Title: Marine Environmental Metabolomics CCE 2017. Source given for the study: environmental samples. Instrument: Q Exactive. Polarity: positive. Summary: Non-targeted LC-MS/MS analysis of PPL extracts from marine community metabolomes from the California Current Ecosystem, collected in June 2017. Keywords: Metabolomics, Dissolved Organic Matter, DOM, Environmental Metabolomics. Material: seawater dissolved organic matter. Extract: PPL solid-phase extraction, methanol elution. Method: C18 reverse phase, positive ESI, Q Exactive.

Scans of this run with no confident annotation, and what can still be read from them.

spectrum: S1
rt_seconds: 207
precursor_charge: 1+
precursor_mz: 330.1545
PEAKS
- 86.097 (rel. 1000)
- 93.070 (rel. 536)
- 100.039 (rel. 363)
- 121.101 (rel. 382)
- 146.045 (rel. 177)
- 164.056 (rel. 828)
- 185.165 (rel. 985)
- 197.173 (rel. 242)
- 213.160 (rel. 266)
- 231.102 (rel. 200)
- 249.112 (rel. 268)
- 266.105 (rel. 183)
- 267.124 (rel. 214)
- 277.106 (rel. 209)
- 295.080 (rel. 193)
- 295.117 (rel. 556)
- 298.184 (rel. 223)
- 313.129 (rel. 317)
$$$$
Low-mass fragments fit 121.101 C9H13+, 100.039 C4H6NO2+, 93.070 C7H9+, 86.097 C5H12N+. Possible markers: 86.097 (leucine or isoleucine immonium). No formula scored well. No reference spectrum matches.

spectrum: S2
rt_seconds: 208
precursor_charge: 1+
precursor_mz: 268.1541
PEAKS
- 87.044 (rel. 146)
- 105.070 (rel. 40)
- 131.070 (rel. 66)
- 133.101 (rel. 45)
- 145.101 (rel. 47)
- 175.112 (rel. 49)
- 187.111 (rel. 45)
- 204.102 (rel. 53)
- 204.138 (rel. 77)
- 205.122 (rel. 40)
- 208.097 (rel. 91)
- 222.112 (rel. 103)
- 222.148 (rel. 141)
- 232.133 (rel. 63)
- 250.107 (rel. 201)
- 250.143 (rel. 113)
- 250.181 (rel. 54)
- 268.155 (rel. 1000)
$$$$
Low-mass fragments fit 131.070 C6H11O3+, 105.070 C8H9+, 87.044 C4H7O2+. No formula scored well. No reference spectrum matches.

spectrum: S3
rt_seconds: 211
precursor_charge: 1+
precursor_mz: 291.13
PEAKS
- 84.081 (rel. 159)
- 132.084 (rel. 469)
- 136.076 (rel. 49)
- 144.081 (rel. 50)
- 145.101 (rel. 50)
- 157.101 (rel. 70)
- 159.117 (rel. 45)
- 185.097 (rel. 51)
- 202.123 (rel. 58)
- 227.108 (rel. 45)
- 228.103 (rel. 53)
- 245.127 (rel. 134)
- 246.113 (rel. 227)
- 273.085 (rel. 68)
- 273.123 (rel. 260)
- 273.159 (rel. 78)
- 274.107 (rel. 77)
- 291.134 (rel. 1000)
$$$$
Low-mass fragments fit 136.076 C8H10NO+, 84.081 C5H10N+. Possible markers: 84.081 (lysine or pipecolate immonium). No formula scored well. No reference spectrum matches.

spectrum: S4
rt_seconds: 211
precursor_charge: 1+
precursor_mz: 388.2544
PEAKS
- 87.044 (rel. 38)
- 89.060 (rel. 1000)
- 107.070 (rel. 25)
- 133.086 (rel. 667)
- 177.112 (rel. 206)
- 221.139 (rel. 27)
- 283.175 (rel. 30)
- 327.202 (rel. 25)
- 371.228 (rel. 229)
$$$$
Low-mass fragments fit 89.060 C4H9O2+. Possible markers: 89.060 (polyethylene glycol unit). No formula scored well. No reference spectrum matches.

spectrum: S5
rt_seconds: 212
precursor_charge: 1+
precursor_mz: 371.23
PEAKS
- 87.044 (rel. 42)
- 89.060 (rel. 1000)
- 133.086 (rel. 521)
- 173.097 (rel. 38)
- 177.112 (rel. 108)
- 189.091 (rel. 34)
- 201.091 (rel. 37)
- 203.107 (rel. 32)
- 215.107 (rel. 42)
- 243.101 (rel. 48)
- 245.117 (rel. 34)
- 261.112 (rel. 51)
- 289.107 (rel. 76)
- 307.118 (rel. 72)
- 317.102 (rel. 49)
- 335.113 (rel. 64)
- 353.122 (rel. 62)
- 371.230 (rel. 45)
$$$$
Low-mass fragments fit 89.060 C4H9O2+. Possible markers: 89.060 (polyethylene glycol unit). No formula scored well. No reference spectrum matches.

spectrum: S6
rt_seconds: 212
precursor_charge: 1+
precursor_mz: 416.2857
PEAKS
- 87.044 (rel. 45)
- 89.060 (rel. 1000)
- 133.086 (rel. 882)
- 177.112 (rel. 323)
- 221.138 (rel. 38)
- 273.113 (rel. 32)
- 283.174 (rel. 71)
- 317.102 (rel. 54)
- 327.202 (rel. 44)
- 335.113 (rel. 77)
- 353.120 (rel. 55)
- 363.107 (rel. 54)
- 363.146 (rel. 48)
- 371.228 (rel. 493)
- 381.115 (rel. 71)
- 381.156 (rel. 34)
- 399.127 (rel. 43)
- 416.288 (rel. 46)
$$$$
Low-mass fragments fit 89.060 C4H9O2+. Possible markers: 89.060 (polyethylene glycol unit). No formula scored well. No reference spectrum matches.

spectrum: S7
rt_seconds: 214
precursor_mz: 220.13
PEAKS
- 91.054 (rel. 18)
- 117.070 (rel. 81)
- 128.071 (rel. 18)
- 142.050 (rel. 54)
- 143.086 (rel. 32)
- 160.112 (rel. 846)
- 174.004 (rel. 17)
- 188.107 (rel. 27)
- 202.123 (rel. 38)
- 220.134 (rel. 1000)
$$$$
No formula scored well. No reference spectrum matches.

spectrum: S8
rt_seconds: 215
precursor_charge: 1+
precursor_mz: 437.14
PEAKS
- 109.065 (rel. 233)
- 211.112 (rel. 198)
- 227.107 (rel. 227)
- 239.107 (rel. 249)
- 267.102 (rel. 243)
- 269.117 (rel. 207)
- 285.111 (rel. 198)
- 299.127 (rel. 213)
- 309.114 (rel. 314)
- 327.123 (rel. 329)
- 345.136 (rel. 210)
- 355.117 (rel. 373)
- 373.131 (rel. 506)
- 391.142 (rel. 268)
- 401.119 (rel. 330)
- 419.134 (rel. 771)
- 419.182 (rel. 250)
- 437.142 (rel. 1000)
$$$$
Reads as metal adduct ion. Estimated probability 0.80.
